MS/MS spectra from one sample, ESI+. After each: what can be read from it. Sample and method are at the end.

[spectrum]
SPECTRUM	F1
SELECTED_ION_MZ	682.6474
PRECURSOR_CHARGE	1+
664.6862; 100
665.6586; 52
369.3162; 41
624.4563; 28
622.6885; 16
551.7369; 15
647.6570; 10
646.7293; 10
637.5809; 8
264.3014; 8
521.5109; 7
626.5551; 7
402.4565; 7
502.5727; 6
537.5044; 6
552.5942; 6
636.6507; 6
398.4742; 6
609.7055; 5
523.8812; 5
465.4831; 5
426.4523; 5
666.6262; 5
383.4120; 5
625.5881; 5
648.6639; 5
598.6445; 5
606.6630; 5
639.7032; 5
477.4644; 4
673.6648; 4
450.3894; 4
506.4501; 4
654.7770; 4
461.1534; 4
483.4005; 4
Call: Composition C46H84NO2+; not identified further. This scan alone may not settle the call. Retention time: 73.3 min.

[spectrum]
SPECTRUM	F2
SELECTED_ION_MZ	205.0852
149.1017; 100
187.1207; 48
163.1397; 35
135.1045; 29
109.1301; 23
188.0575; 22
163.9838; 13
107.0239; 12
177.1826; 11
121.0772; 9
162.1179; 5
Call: Composition C12H13O3+; not identified further. This scan alone may not settle the call. Some main peaks are unassigned, so the spectrum may be mixed. Retention time: 73.2 min.

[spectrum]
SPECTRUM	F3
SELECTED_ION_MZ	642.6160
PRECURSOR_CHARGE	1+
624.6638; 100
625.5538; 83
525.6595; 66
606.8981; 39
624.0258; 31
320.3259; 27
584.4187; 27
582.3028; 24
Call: Best ion formula, uncertain: C43H80NO2+. This scan alone may not settle the call. Retention time: 73.0 min.

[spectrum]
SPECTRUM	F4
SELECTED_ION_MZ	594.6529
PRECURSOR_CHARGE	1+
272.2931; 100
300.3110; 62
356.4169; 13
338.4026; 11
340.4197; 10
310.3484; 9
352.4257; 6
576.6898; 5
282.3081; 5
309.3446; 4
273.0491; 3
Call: Best ion formula, uncertain: C40H84NO+. Estimated probability 0.53. Retention time: 73.0 min.
Peak assignments: 272.2931 = C17H38NO+

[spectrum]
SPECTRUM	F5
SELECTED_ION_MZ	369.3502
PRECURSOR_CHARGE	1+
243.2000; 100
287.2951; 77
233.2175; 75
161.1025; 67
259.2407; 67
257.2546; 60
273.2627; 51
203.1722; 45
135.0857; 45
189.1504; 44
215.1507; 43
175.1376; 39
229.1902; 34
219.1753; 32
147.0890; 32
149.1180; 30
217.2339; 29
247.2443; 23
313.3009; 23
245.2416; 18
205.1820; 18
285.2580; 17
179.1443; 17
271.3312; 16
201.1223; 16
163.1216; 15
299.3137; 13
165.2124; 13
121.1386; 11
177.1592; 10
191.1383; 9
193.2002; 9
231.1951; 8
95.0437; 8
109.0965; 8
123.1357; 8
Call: Composition C27H45+; not identified further. This scan alone may not settle the call. Some main peaks are unassigned, so the spectrum may be mixed. Retention time: 73.1 min.

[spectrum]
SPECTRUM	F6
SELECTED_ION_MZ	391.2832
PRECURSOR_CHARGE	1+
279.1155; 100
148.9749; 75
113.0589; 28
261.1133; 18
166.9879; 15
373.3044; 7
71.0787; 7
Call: Best ion formula, uncertain: C24H39O4+. This scan alone may not settle the call. Some main peaks are unassigned, so the spectrum may be mixed. Retention time: 73.6 min.

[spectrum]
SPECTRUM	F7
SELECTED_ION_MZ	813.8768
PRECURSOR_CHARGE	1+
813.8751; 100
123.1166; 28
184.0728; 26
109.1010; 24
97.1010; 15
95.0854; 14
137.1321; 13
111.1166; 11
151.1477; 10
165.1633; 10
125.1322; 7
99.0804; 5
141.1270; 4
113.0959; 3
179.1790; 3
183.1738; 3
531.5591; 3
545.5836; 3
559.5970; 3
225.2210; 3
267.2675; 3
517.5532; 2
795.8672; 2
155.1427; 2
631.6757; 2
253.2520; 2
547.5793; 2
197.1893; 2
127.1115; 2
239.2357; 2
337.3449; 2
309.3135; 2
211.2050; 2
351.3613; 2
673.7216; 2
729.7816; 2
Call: By mass alone: 165.1633 C12H21+, 151.1477 C11H19+, 137.1321 C10H17+, 125.1322 C9H17+, 123.1166 C9H15+, 111.1166 C8H15+, 109.1010 C8H13+, 97.1010 C7H13+, 95.0854 C7H11+. Retention time: 73.7 min.

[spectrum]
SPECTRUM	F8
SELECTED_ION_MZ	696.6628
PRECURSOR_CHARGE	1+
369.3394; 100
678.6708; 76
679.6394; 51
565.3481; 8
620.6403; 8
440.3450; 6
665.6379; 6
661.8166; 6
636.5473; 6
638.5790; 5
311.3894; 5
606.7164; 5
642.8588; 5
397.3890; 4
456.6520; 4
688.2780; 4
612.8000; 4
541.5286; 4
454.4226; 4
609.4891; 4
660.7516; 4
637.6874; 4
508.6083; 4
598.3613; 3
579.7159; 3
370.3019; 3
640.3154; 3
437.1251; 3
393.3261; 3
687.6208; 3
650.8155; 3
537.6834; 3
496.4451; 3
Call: Best ion formula, uncertain: C47H86NO2+. Estimated probability 0.83. Retention time: 73.6 min.
Peak assignments: 369.3394 = C26H43N+•; 679.6394 = C47H83O2+

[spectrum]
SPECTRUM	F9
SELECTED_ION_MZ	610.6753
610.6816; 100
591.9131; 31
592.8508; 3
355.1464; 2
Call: Reads as inorganic or metal-containing ion. This scan alone may not settle the call. Estimated probability 0.58. Retention time: 73.7 min.

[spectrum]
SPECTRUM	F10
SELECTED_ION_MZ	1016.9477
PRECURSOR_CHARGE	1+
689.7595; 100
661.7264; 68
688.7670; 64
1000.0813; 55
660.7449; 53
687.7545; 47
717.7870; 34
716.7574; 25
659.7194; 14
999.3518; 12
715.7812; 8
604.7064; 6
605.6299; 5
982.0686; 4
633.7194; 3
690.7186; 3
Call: Best ion formula, uncertain: C65H124NO6+. The selected precursor is its M+2 isotope peak. Retention time: 73.5 min.

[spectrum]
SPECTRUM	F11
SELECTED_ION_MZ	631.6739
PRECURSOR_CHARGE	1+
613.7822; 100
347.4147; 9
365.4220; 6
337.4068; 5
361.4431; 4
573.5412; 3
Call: Composition C44H87O+; not identified further. This scan alone may not settle the call. Some main peaks are unassigned, so the spectrum may be mixed. Retention time: 73.5 min.

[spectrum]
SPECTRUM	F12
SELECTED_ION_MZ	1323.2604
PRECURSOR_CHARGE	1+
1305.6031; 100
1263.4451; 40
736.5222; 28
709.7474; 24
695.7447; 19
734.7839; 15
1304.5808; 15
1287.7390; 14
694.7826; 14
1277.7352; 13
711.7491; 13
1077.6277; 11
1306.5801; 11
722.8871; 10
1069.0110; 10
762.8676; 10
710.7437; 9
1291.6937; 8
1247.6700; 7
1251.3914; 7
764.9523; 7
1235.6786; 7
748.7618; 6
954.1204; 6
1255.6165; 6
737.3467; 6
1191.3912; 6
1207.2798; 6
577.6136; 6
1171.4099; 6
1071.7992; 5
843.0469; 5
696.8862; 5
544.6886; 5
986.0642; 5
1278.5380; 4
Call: Best ion formula, uncertain: C90H164NO4+. This ion alone may not settle the call. Retention time: 73.7 min.

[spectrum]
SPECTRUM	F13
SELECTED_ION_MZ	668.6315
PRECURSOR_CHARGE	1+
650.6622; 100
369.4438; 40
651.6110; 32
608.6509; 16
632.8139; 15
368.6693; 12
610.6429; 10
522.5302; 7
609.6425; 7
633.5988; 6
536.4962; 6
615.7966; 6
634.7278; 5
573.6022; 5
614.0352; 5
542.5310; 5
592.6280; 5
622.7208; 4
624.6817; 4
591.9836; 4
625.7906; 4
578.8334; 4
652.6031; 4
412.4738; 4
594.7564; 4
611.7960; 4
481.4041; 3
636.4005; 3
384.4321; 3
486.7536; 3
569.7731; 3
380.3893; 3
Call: Best ion formula, uncertain: C45H82NO2+. This scan alone may not settle the call. Retention time: 73.3 min.

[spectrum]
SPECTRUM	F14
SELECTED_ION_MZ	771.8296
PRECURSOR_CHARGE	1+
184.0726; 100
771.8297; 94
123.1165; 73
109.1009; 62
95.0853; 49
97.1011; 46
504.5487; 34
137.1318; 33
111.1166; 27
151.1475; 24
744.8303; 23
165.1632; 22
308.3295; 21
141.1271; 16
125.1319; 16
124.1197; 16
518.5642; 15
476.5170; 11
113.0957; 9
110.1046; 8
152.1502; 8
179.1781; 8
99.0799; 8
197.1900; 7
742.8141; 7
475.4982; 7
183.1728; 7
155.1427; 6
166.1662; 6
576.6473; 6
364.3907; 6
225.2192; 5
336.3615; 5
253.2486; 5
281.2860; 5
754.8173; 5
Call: By mass alone: 165.1632 C12H21+, 151.1475 C11H19+, 137.1318 C10H17+, 125.1319 C9H17+, 123.1165 C9H15+, 111.1166 C8H15+, 109.1009 C8H13+, 97.1011 C7H13+, 95.0853 C7H11+. Retention time: 73.2 min.

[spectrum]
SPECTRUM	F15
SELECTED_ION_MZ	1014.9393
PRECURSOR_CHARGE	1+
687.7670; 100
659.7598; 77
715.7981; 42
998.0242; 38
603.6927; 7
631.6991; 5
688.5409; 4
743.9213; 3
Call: Best ion formula, uncertain: C65H124NO6+. This scan alone may not settle the call. Retention time: 73.4 min.

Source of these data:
Sample origin: Homo sapiens
Mass spectrometer: LTQ Orbitrap Velos
Method: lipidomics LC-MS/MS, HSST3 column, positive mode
Time: 36 h
Material: primary lung fibroblasts
Treatment: mock infection (control)
Study: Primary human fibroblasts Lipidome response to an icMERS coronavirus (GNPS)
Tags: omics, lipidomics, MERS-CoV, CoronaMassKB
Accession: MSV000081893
